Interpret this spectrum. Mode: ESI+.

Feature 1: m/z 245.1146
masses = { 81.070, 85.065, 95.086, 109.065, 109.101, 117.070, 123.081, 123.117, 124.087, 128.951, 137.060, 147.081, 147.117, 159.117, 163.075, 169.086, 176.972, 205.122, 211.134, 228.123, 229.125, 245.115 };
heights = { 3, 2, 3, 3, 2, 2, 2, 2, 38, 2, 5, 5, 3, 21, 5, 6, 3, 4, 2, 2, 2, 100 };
ann = ["C6H9+", "C5H9O+", "C7H11+", "C7H9O+", "C8H13+", "C9H9+", "C8H11O+", "C9H15+", "", "", "C8H9O2+", "C10H11O+", "C11H15+", "C12H15+", "C10H11O2+", "C9H13O3+", "", "C13H17O2+", "", "", "", "C13H18NaO3+ (precursor)"]
Best ion formula, uncertain: C13H18NaO3+. This ion alone may not settle the call. Confidence 0.90. It comes off at 3.4 min.

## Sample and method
Sample origin: Homo sapiens
Mass spectrometer: Q Exactive
Study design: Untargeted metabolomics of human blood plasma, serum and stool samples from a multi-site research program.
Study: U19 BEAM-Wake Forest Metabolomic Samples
